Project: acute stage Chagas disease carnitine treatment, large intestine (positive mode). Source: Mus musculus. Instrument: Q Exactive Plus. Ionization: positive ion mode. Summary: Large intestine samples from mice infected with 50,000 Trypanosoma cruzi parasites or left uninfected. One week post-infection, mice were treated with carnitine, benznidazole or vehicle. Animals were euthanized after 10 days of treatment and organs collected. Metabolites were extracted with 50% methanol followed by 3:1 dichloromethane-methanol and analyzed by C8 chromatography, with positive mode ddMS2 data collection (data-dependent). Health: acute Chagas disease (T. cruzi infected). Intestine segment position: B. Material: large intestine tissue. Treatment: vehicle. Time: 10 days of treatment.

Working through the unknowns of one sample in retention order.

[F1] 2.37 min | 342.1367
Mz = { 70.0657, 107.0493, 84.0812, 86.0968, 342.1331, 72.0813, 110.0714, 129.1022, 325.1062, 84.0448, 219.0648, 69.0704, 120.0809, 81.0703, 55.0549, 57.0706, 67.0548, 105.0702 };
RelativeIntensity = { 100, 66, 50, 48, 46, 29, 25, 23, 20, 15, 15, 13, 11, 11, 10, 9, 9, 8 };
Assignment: Small ions: 120.0809 C8H10N+, 110.0714 C5H8N3+, 107.0493 C7H7O+, 105.0702 C8H9+, 86.0968 C5H12N+, 84.0812 C5H10N+, 84.0448 C4H6NO+, 81.0703 C6H9+, 72.0813 C4H10N+, 70.0657 C4H8N+, 69.0704 C5H9+, 67.0548 C5H7+, 57.0706 C4H9+, 55.0549 C4H7+. Possible markers: 110.0714 (histidine immonium), 86.0968 (leucine or isoleucine immonium), 84.0812 (lysine or pipecolate immonium).

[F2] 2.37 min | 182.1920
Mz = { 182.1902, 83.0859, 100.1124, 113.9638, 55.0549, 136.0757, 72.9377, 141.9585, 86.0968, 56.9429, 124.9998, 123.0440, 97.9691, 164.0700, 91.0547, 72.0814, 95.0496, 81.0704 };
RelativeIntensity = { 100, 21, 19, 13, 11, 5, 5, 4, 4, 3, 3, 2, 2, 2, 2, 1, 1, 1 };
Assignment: Small ions: 100.1124 C6H14N+, 86.0968 C5H12N+, 83.0859 C6H11+, 81.0704 C6H9+, 72.0814 C4H10N+, 55.0549 C4H7+. Possible markers: 86.0968 (leucine or isoleucine immonium).

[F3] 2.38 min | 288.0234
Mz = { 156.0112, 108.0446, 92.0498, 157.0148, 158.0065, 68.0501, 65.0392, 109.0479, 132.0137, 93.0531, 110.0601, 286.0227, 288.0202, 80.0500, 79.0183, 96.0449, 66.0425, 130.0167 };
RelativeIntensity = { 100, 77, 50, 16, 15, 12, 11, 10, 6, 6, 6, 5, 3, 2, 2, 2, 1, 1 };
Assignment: Small ions: 108.0446 C6H6NO+, 68.0501 C4H6N+, 65.0392 C5H5+.

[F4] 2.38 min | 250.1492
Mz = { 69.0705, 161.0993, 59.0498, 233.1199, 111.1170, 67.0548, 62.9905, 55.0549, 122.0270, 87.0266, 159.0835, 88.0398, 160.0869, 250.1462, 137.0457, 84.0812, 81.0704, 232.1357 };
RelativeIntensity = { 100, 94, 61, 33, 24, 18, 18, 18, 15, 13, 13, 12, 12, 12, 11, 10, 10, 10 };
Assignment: Small ions: 111.1170 C8H15+, 88.0398 C3H6NO2+, 84.0812 C5H10N+, 69.0705 C5H9+, 59.0498 C3H7O+, 55.0549 C4H7+.

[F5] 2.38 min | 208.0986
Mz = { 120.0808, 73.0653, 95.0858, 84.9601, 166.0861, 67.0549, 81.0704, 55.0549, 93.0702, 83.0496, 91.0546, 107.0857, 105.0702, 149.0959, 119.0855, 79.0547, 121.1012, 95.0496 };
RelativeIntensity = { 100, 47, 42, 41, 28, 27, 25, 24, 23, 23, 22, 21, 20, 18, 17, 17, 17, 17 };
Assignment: Small ions: 121.1012 C9H13+, 120.0808 C8H10N+, 119.0855 C9H11+, 107.0857 C8H11+, 105.0702 C8H9+, 95.0858 C7H11+, 95.0496 C6H7O+, 93.0702 C7H9+, 91.0546 C7H7+, 83.0496 C5H7O+, 81.0704 C6H9+, 79.0547 C6H7+, 73.0653 C4H9O+, 67.0549 C5H7+, 55.0549 C4H7+. Possible markers: 120.0808 (phenylalanine immonium), 91.0546 (benzyl or tropylium).

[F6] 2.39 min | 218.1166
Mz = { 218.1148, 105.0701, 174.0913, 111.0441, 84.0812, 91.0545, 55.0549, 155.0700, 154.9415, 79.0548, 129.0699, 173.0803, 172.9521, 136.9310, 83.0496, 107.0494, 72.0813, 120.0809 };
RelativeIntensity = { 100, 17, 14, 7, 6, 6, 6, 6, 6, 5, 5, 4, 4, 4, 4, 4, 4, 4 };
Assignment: Small ions: 129.0699 C10H9+, 120.0809 C8H10N+, 107.0494 C7H7O+, 105.0701 C8H9+, 91.0545 C7H7+, 84.0812 C5H10N+, 83.0496 C5H7O+, 79.0548 C6H7+, 72.0813 C4H10N+, 55.0549 C4H7+. Possible markers: 120.0809 (phenylalanine immonium), 91.0545 (benzyl or tropylium), 84.0812 (lysine or pipecolate immonium).

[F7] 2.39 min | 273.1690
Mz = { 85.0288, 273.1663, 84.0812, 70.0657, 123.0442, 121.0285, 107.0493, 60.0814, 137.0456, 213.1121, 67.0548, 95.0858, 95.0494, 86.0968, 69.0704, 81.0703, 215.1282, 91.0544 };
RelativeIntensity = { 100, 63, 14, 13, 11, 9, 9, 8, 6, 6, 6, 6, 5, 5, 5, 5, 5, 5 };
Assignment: Small ions: 95.0858 C7H11+, 95.0494 C6H7O+, 86.0968 C5H12N+, 85.0288 C4H5O2+, 84.0812 C5H10N+, 81.0703 C6H9+, 70.0657 C4H8N+, 69.0704 C5H9+, 67.0548 C5H7+, 60.0814 C3H10N+. Possible markers: 85.0288 (the acylcarnitine marker).

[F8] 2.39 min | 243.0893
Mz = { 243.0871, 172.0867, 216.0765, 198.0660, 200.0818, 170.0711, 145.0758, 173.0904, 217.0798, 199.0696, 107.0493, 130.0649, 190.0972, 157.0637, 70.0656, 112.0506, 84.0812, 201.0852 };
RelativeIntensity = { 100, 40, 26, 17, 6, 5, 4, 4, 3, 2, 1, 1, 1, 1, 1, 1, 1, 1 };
ann = ["C12H11N4O2+ (precursor)", "C10H10N3+", "C11H10N3O2+", "C11H8N3O+", "C11H10N3O+", "C10H8N3+", "C9H9N2+", "", "", "", "", "", "", "", "", "", "", ""]
Assignment: [M+H]+ of C12H10N4O2, probably lumichrome, Cc1cc2nc3[nH]c(=O)[nH]c(=O)c3nc2cc1C. (p = 0.88).
Possible structures for C12H10N4O2 [M+H]+ (probability): lumichrome, Cc1cc2nc3[nH]c(=O)[nH]c(=O)c3nc2cc1C 88% | none of these 12%

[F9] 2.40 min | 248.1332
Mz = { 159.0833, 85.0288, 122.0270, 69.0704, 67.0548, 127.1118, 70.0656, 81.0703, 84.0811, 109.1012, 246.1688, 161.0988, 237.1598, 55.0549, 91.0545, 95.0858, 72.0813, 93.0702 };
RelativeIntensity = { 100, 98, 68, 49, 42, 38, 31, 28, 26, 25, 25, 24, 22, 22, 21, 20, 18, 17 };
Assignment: Small ions: 109.1012 C8H13+, 95.0858 C7H11+, 85.0288 C4H5O2+, 84.0811 C5H10N+, 81.0703 C6H9+, 72.0813 C4H10N+, 70.0656 C4H8N+, 69.0704 C5H9+, 67.0548 C5H7+, 55.0549 C4H7+. Possible markers: 84.0811 (lysine or pipecolate immonium), 70.0656 (proline immonium).

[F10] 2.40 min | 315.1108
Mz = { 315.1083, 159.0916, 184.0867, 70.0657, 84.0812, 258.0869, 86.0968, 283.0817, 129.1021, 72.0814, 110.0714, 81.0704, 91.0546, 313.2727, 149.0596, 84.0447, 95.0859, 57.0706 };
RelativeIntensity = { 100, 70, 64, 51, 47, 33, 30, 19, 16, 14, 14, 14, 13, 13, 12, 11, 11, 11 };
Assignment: Small ions: 159.0916 C10H11N2+, 110.0714 C5H8N3+, 95.0859 C7H11+, 91.0546 C7H7+, 86.0968 C5H12N+, 84.0812 C5H10N+, 84.0447 C4H6NO+, 81.0704 C6H9+, 72.0814 C4H10N+, 70.0657 C4H8N+, 57.0706 C4H9+. Possible markers: 159.0916 (tryptophan immonium), 110.0714 (histidine immonium), 91.0546 (benzyl or tropylium).

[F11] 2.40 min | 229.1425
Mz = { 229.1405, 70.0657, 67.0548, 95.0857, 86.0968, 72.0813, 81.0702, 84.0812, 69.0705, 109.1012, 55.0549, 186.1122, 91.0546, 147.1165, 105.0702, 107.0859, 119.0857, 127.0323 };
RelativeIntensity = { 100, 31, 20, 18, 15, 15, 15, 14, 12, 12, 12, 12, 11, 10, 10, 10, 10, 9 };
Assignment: Small ions: 109.1012 C8H13+, 107.0859 C8H11+, 95.0857 C7H11+, 86.0968 C5H12N+, 84.0812 C5H10N+, 81.0702 C6H9+, 72.0813 C4H10N+, 70.0657 C4H8N+, 69.0705 C5H9+, 67.0548 C5H7+, 55.0549 C4H7+. Possible markers: 86.0968 (leucine or isoleucine immonium), 84.0812 (lysine or pipecolate immonium), 70.0657 (proline immonium).

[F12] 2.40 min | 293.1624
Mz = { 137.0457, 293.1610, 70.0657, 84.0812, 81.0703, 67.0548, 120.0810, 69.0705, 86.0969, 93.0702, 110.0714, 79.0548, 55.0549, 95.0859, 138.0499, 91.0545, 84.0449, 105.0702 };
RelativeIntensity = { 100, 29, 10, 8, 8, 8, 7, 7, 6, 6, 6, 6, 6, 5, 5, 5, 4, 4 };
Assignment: Small ions: 120.0810 C8H10N+, 110.0714 C5H8N3+, 95.0859 C7H11+, 93.0702 C7H9+, 86.0969 C5H12N+, 84.0812 C5H10N+, 81.0703 C6H9+, 79.0548 C6H7+, 70.0657 C4H8N+, 69.0705 C5H9+, 67.0548 C5H7+, 55.0549 C4H7+.

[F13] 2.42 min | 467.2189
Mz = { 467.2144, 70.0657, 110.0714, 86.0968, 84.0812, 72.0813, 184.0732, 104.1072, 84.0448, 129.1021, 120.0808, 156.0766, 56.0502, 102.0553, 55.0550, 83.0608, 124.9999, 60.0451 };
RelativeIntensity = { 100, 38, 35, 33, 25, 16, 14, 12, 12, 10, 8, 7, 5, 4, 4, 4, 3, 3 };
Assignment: Small ions: 156.0766 C6H10N3O2+, 120.0808 C8H10N+, 110.0714 C5H8N3+, 104.1072 C5H14NO+, 102.0553 C4H8NO2+, 86.0968 C5H12N+, 84.0812 C5H10N+, 84.0448 C4H6NO+, 83.0608 C4H7N2+, 72.0813 C4H10N+, 70.0657 C4H8N+, 60.0451 C2H6NO+, 56.0502 C3H6N+, 55.0550 C4H7+. Possible markers: 120.0808 (phenylalanine immonium), 110.0714 (histidine immonium), 104.1072 (choline).

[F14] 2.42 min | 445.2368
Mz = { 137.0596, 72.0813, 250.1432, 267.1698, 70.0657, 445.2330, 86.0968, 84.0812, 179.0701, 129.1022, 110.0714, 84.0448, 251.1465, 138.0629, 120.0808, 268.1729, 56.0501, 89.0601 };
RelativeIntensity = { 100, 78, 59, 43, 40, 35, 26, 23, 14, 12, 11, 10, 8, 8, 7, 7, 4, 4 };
ann = ["C8H9O2+", "C4H10N+", "C14H20NO3+", "C14H23N2O3+", "C4H8N+", "C24H33N2O6+ (precursor)", "C5H12N+", "C5H10N+", "C10H11O3+", "C6H13N2O+", "", "C4H6NO+", "", "", "C8H10N+", "", "", ""]
Assignment: Tentatively JBIR-94, COc1cc(CCC(=O)NCCCCNC(=O)CCc2ccc(O)c(OC)c2)ccc1O (C24H32N2O6, [M+H]+). (p = 0.61).
Possible structures for C24H32N2O6 [M+H]+ (probability): JBIR-94, COc1cc(CCC(=O)NCCCCNC(=O)CCc2ccc(O)c(OC)c2)ccc1O 61% | COc1ccc(CCC(=O)NCCCCNC(=O)CCc2ccc(OC)c(O)c2)cc1O (in silico) 3% | none of these 36%

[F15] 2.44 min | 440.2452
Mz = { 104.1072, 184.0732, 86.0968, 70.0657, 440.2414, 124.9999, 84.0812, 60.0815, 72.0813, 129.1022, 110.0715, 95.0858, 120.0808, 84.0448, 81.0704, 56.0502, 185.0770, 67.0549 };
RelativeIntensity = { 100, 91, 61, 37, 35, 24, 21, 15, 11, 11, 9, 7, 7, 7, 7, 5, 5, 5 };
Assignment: Small ions: 120.0808 C8H10N+, 110.0715 C5H8N3+, 104.1072 C5H14NO+, 95.0858 C7H11+, 86.0968 C5H12N+, 84.0812 C5H10N+, 84.0448 C4H6NO+, 81.0704 C6H9+, 72.0813 C4H10N+, 70.0657 C4H8N+, 60.0815 C3H10N+, 56.0502 C3H6N+. Possible markers: 104.1072 (choline), 84.0812 (lysine or pipecolate immonium), 70.0657 (proline immonium).

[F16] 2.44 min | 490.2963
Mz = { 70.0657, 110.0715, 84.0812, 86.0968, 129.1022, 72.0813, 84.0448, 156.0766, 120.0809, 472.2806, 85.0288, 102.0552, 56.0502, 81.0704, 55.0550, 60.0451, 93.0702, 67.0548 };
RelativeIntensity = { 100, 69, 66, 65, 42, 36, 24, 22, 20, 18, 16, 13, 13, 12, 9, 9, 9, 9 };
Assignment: Small ions: 156.0766 C6H10N3O2+, 120.0809 C8H10N+, 110.0715 C5H8N3+, 102.0552 C4H8NO2+, 93.0702 C7H9+, 86.0968 C5H12N+, 85.0288 C4H5O2+, 84.0812 C5H10N+, 84.0448 C4H6NO+, 81.0704 C6H9+, 72.0813 C4H10N+, 70.0657 C4H8N+, 67.0548 C5H7+, 60.0451 C2H6NO+, 56.0502 C3H6N+, 55.0550 C4H7+. Possible markers: 120.0809 (phenylalanine immonium), 110.0715 (histidine immonium), 84.0812 (lysine or pipecolate immonium).

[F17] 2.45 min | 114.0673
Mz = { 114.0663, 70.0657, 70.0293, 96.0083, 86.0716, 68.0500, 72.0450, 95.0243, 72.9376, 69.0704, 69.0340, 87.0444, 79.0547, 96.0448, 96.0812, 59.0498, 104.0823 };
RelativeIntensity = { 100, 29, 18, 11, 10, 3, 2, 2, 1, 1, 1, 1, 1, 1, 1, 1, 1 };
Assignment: Mass differences fit CO to 86.0716. Small ions: 72.0450 C3H6NO+, 70.0657 C4H8N+, 70.0293 C3H4NO+, 68.0500 C4H6N+. Possible markers: 70.0657 (proline immonium).

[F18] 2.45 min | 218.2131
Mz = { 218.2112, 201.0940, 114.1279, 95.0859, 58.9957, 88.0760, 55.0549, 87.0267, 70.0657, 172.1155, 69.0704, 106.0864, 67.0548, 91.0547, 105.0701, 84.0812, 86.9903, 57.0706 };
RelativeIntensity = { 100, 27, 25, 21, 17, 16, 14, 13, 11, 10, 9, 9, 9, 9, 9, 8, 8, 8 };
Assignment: Small ions: 114.1279 C7H16N+, 106.0864 C4H12NO2+, 88.0760 C4H10NO+, 57.0706 C4H9+.

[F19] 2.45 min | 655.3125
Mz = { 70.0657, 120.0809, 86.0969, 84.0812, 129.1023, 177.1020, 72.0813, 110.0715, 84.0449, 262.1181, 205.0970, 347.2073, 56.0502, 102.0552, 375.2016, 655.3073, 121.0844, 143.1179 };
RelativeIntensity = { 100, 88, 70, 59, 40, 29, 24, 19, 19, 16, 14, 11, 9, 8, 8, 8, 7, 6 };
ann = ["C4H8N+", "C8H10N+", "C5H12N+", "C5H10N+", "C6H13N2O+", "C10H13N2O+", "C4H10N+", "C5H8N3+", "C4H6NO+", "", "C11H13N2O2+", "", "C3H6N+", "C4H8NO2+", "C18H31O8+", "C32H43N6O9+ (precursor)", "", "C7H15N2O+"]
Assignment: Likely formula C32H42N6O9 ([M+H]+, ion C32H43N6O9+). This scan alone may not settle the call. (p = 0.82).
Possible structures for C32H42N6O9 [M+H]+ (probability): CC(C)CC(NC(=O)CNC(=O)C(Cc1ccccc1)NC(=O)CN)C(=O)NC(Cc1ccccc1)C(=O)NC(CC(=O)O)C(=O)O 29% | CCC(C)C(NC(=O)CNC(=O)C(Cc1ccccc1)NC(=O)CN)C(=O)NC(Cc1ccccc1)C(=O)NC(CC(=O)O)C(=O)O (in silico) 3% | none of these 68%

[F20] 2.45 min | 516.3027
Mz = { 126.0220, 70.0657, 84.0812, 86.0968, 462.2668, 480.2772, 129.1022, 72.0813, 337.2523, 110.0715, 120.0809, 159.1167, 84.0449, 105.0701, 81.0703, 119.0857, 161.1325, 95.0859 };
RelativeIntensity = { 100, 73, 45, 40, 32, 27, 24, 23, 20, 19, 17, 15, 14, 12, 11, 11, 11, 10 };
ann = ["C2H8NO3S+", "C4H8N+", "C5H10N+", "C5H12N+", "C26H40NO4S+", "C26H42NO5S+", "", "C4H10N+", "C24H33O+", "", "C8H10N+", "C12H15+", "C4H6NO+", "C8H9+", "C6H9+", "C9H11+", "C12H17+", "C7H11+"]
Assignment: Tentatively taurohyocholic acid, CC(CCC(=O)NCCS(=O)(=O)O)C1CCC2C3C(O)C(O)C4CC(O)CCC4(C)C3CCC12C or a related isomer (C26H45NO7S, [M+H]+). (p = 0.67).
Possible structures for C26H45NO7S [M+H]+ (probability): CC(CCC(=O)NCCS(=O)(=O)O)C1CCC2C3(O)CCC4CC(O)CCC4(C)C3CC(O)C12C 8% | taurohyocholic acid, CC(CCC(=O)NCCS(=O)(=O)O)C1CCC2C3C(O)C(O)C4CC(O)CCC4(C)C3CCC12C 3% | none of these 89%

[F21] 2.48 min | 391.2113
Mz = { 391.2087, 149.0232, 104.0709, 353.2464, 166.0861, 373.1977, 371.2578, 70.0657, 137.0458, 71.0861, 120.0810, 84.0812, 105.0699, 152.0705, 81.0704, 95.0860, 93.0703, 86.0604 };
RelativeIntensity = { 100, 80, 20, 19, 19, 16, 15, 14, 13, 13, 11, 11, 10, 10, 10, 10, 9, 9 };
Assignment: Small ions: 120.0810 C8H10N+, 105.0699 C8H9+, 104.0709 C4H10NO2+, 95.0860 C7H11+, 93.0703 C7H9+, 86.0604 C4H8NO+, 84.0812 C5H10N+, 81.0704 C6H9+, 71.0861 C5H11+, 70.0657 C4H8N+. Possible markers: 70.0657 (proline immonium).

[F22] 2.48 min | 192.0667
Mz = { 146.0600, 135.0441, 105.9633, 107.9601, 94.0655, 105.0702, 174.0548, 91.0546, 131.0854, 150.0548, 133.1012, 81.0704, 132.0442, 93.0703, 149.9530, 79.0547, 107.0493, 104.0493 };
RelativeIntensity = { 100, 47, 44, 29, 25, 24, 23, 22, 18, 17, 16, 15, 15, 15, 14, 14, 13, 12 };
ann = ["C9H8NO+", "C8H7O2+", "", "", "C6H8N+", "C8H9+", "C10H8NO2+", "C7H7+", "", "C8H8NO2+", "", "", "C8H6NO+", "C7H9+", "", "C6H7+", "C7H7O+", "C7H6N+"]
Assignment: Likely formula C10H9NO3 ([M+H]+, ion C10H10NO3+). (p = 0.81).
Possible structures for C10H9NO3 [M+H]+ (probability): 5-hydroxyindole-3-acetic acid, O=C(O)Cc1c[nH]c2ccc(O)cc12 49% | none of these 51%

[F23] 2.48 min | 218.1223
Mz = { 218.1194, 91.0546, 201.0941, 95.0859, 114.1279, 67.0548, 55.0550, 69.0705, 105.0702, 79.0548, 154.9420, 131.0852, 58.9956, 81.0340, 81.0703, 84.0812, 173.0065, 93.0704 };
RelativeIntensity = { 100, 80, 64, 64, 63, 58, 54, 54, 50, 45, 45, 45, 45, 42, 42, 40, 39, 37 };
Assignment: Small ions: 114.1279 C7H16N+, 95.0859 C7H11+, 84.0812 C5H10N+, 81.0703 C6H9+, 69.0705 C5H9+, 67.0548 C5H7+, 55.0550 C4H7+. Possible markers: 84.0812 (lysine or pipecolate immonium).

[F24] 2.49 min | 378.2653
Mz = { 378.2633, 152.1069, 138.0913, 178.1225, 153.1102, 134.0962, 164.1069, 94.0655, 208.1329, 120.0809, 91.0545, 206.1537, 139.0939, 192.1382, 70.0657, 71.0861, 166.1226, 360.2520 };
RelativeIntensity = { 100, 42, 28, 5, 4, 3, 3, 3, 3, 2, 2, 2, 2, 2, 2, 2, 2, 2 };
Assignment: Ranked ion formulas (unconfirmed): C22H36NO4+ (score 0.88, explains 88%). If C22H36NO4+: assigned ions: 208.1329 C12H18NO2+, 206.1537 C13H20NO+, 192.1382 C12H18NO+, 178.1225 C11H16NO+, 166.1226 C10H16NO+, 164.1069 C10H14NO+, 152.1069 C9H14NO+, 138.0913 C8H12NO+, 134.0962 C9H12N+, 120.0809 C8H10N+, 94.0655 C6H8N+, 91.0545 C7H7+, 71.0861 C5H11+, 70.0657 C4H8N+.

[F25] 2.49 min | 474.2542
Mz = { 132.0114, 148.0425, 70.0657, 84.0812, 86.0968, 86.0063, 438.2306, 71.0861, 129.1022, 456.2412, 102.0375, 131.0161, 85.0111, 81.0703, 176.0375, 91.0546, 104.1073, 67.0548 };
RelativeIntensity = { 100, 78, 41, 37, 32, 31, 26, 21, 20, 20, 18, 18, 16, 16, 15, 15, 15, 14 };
ann = ["C4H6NO2S+", "C5H10NO2S+", "C4H8N+", "C5H10N+", "C5H12N+", "C3H4NS+", "C23H36NO5S+", "C5H11+", "", "C23H38NO6S+", "C4H8NS+", "C5H7O2S+", "C4H5S+", "C6H9+", "C6H10NO3S+", "C7H7+", "C5H14NO+", "C5H7+"]
Assignment: Likely formula C23H39NO7S ([M+H]+, ion C23H40NO7S+). This scan alone may not settle the call. (p = 0.70)
